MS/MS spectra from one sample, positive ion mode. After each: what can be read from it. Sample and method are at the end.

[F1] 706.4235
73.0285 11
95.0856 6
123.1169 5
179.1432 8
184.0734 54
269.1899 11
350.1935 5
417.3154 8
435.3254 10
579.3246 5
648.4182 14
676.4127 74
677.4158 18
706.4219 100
Neutral losses: CH2O to 676.4127. Low-mass fragments fit 123.1169 C9H15+, 95.0856 C7H11+, 73.0285 C3H5O2+. Formula: undetermined. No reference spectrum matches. tR 451 s.

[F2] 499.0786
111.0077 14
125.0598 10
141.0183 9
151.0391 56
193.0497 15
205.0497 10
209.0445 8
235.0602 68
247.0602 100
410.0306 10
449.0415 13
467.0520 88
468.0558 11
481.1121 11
Neutral losses: CH4O to 467.0520. Low-mass fragments fit 141.0183 C6H5O4+, 125.0598 C7H9O2+, 111.0077 C5H3O3+. Candidate ion formulas, none certain: C14H19N4O16+ 0.10. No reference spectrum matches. tR 234 s.

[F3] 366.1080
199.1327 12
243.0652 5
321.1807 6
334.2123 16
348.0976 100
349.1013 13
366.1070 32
Neutral losses: H2O to 348.0976. Candidate ion formulas, none certain: C15H22NNaO6P+ 0.74. The first would be C15H22NO6P as [M+Na]+. Under C15H22NNaO6P+: assigned ions: 348.0976 C15H20NNaO5P+, 199.1327 C11H19O3+. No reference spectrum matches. tR 255 s.

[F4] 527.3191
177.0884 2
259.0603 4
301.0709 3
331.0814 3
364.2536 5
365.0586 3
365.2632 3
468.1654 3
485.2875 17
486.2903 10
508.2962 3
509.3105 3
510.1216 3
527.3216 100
Best ion formula, uncertain: C26H48NaO9+. Another ion of the same compound would help confirm this. tR 273 s.

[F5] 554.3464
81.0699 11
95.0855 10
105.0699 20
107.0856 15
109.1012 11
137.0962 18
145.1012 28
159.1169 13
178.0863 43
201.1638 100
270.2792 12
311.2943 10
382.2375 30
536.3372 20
Neutral losses: H2O to 536.3372. Candidate ion formulas, none certain: C33H48NO6+ 0.86. Under C33H48NO6+: fragments: 536.3372 C33H46NO5+, 382.2375 C24H32NO3+, 311.2943 C20H39O2+, 270.2792 C17H36NO+, 201.1638 C15H21+, 178.0863 C10H12NO2+, 159.1169 C12H15+, 145.1012 C11H13+, 137.0962 C9H13O+, 109.1012 C8H13+, 107.0856 C8H11+, 105.0699 C8H9+, 95.0855 C7H11+, 81.0699 C6H9+. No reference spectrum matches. tR 513 s.

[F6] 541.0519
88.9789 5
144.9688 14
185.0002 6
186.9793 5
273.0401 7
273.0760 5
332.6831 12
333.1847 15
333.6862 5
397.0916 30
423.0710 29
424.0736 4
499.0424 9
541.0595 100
Neutral losses: C2H2O to 499.0424. Formula: undetermined. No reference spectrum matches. tR 274 s.

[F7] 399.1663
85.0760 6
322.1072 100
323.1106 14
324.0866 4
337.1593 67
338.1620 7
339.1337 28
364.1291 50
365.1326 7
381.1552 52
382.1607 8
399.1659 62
Best ion formula, uncertain: C20H23N4O5+. Estimated probability 0.79. tR 248 s.
Ranked candidates for C20H22N4O5 [M+H]+: COC(=O)COc1ccc(C(O)CN2Cc3cc(N=C(N)N)ccc3C2=O)cc1 0.15; 1,2-bis(5,6-dimethoxy-1H-benzimidazol-2-yl)ethanol, COc1cc2nc(CC(O)c3nc4cc(OC)c(OC)cc4[nH]3)[nH]c2cc1OC 0.03; something else 0.82
Fragment ions: 85.0760 C4H9N2+; 322.1072 C19H16NO4+ loss of CH7N3O; 324.0866 C18H14NO5+ loss of C2H9N3; 339.1337 C19H19N2O4+ loss of CH4N2O; 364.1291 C20H18N3O4+ loss of H2O + NH3; 381.1552 C20H21N4O4+ loss of H2O; 399.1659 C20H23N4O5+ precursor

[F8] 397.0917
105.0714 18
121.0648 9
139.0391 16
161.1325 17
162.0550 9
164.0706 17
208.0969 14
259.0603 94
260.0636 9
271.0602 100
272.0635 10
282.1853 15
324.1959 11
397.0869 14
Best ion formula, uncertain: C21H17O8+. Estimated probability 0.83. tR 312 s.
Fragment ions: 121.0648 C8H9O+; 139.0391 C7H7O3+; 259.0603 C14H11O5+ loss of C7H6O3; 271.0602 C15H11O5+ loss of C6H6O3

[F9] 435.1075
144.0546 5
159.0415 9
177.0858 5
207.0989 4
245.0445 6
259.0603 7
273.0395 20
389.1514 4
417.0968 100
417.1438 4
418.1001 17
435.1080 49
Best ion formula, uncertain: C24H19O8+. Class: Anthracenes. Estimated probability 0.59. tR 367 s.
Ranked candidates for C24H18O8 [M+H]+: Knipholone, COc1cc(O)c(-c2c(C)cc(O)c3c2C(=O)c2cccc(O)c2C3=O)c(O)c1C(C)=O 0.38; something else 0.62
Fragment ions: 245.0445 C13H9O5+ loss of C11H10O3; 259.0603 C14H11O5+ loss of C10H8O3; 273.0395 C14H9O6+ loss of C10H10O2; 417.0968 C24H17O7+ loss of H2O; 435.1080 C24H19O8+ precursor

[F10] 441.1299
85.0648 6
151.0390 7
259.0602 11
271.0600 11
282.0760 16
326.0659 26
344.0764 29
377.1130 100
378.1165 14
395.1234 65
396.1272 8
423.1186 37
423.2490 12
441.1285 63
Likely formula C22H20N2O8 ([M+H]+, ion C22H21N2O8+). Estimated probability 0.77. tR 291 s.
Fragment ions: 85.0648 C5H9O+; 151.0390 C8H7O3+; 259.0602 C14H11O5+ loss of C8H10N2O3; 271.0600 C15H11O5+ loss of C7H10N2O3; 282.0760 C16H12NO4+ loss of C6H9NO4; 326.0659 C17H12NO6+ loss of C5H9NO2; 344.0764 C17H14NO7+ loss of C5H7NO; 377.1130 C21H17N2O5+ loss of CH2O2 + H2O; 395.1234 C21H19N2O6+ loss of CH2O2; 423.1186 C22H19N2O7+ loss of H2O; 441.1285 C22H21N2O8+ precursor

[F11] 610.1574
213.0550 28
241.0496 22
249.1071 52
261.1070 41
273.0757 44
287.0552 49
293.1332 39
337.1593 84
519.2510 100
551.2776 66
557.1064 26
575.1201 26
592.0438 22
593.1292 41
Neutral losses: H2O + NH3 to 575.1201. Formula: undetermined. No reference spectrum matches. tR 236 s.

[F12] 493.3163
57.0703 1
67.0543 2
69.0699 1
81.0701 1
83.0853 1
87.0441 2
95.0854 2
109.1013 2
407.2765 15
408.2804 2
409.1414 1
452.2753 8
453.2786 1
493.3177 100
Low-mass fragments fit 109.1013 C8H13+, 95.0854 C7H11+, 87.0441 C4H7O2+, 83.0853 C6H11+, 81.0701 C6H9+, 69.0699 C5H9+, 67.0543 C5H7+, 57.0703 C4H9+. Formula: undetermined. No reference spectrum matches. tR 517 s.

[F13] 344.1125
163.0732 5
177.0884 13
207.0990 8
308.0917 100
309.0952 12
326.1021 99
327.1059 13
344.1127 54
Likely formula C18H17NO6 ([M+H]+, ion C18H18NO6+). Estimated probability 0.79. tR 279 s.
Fragment ions: 308.0917 C18H14NO4+ loss of 2 H2O; 326.1021 C18H16NO5+ loss of H2O; 344.1127 C18H18NO6+ precursor

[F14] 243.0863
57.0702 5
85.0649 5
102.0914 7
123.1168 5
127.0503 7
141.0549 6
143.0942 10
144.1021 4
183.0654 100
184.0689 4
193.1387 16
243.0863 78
Likely formula C11H14O6 ([M+H]+, ion C11H15O6+). Estimated probability 0.75. tR 30 s.
Fragment ions: 57.0702 C4H9+ loss of C7H6O6; 85.0649 C5H9O+ loss of C6H6O5; 141.0549 C7H9O3+ loss of C4H6O3; 183.0654 C9H11O4+ loss of C2H4O2; 243.0863 C11H15O6+ precursor

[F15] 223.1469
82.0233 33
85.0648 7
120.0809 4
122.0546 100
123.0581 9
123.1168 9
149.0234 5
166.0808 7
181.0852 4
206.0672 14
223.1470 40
Low-mass fragments fit 123.1168 C9H15+. Formula: undetermined. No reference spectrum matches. tR 30 s.

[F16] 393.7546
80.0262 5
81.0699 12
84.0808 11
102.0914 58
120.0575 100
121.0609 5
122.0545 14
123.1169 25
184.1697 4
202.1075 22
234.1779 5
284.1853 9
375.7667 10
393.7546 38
Low-mass fragments fit 123.1169 C9H15+, 102.0914 C5H12NO+, 84.0808 C5H10N+, 81.0699 C6H9+. Formula: undetermined. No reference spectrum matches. tR 186 s.

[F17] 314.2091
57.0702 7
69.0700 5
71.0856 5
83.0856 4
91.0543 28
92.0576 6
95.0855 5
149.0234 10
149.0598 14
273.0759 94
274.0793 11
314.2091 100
Best ion formula, uncertain: C18H29NNaO2+. Another ion of the same compound would help confirm this. tR 416 s.

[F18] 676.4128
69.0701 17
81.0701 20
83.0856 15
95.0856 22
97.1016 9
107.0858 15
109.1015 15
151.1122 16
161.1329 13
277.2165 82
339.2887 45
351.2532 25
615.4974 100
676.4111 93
Low-mass fragments fit 161.1329 C12H17+, 151.1122 C10H15O+, 109.1015 C8H13+, 107.0858 C8H11+, 97.1016 C7H13+, 95.0856 C7H11+, 83.0856 C6H11+, 81.0701 C6H9+, 69.0701 C5H9+. Formula: undetermined. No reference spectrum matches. tR 620 s.

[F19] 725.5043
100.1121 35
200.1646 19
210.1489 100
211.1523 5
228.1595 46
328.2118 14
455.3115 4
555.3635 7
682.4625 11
Low-mass fragments fit 100.1121 C6H14N+. Candidate ion formulas, none certain: C38H69N4O9+ 0.11. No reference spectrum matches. tR 482 s.

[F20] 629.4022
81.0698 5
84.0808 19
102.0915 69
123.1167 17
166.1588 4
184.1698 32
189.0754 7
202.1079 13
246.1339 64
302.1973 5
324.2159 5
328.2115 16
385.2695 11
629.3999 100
Best ion formula, uncertain: C32H57N2O10+. Estimated probability 0.60. tR 157 s.
Ranked candidates for C32H56N2O10 [M+H]+: CC1(C)CC(OC(=O)CCC(=O)OCCOC(=O)CCC(=O)OC2CC(C)(C)N(CCO)C(C)(C)C2)CC(C)(C)N1CCO (in silico) 0.14; something else 0.86
Fragment ions: 81.0698 C6H9+; 84.0808 C5H10N+; 102.0915 C5H12NO+; 123.1167 C9H15+; 166.1588 C11H20N+; 184.1698 C11H22NO+; 189.0754 C8H13O5+; 202.1079 C9H16NO4+; 246.1339 C11H20NO5+; 302.1973 C15H28NO5+; 324.2159 C18H30NO4+; 328.2115 C17H30NO5+; 385.2695 C20H37N2O5+; 629.3999 C32H57N2O10+ precursor

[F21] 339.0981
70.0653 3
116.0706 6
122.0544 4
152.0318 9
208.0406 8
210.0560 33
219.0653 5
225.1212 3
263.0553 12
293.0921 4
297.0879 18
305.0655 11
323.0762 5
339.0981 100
Neutral losses: C2H2O to 297.0879, CH2O2 to 293.0921, C5H7NO3 to 210.0560. Low-mass fragments fit 116.0706 C5H10NO2+, 70.0653 C4H8N+. Formula: undetermined. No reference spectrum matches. tR 170 s.

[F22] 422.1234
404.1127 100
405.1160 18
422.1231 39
Neutral losses: H2O to 404.1127. Candidate ion formulas, none certain: C23H20NO7+ 0.85; C18H25NNaO7S+ 0.14. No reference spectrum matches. tR 369 s.

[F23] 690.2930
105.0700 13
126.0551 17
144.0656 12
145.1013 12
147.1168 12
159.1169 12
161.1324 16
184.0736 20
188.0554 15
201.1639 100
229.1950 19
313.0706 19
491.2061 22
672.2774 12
Low-mass fragments fit 161.1324 C12H17+, 159.1169 C12H15+, 147.1168 C11H15+, 145.1013 C11H13+, 144.0656 C6H10NO3+, 126.0551 C6H8NO2+, 105.0700 C8H9+. Formula: undetermined. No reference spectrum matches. tR 405 s.

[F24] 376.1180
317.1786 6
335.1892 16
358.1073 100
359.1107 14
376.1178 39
Neutral losses: H2O to 358.1073. Candidate ion formulas, none certain: C22H18NO5+ 0.94. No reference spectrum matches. tR 381 s.

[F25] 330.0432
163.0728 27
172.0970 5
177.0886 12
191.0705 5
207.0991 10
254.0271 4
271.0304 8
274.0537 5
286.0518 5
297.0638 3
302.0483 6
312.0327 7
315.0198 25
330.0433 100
The ion is C16H12NO5S+. This scan alone may not settle the call. tR 225 s.

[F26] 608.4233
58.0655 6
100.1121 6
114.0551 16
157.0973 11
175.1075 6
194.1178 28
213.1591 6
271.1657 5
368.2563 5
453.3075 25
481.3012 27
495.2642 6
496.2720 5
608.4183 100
Low-mass fragments fit 157.0973 C7H13N2O2+, 114.0551 C5H8NO2+, 100.1121 C6H14N+, 58.0655 C3H8N+. Formula: undetermined. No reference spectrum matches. tR 637 s.

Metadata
Sample origin: Alternaria
Acquired on: Q Exactive
This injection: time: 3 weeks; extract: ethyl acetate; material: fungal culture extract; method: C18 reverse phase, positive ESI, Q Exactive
Project: Chemical and Genetic Fungal Diversity
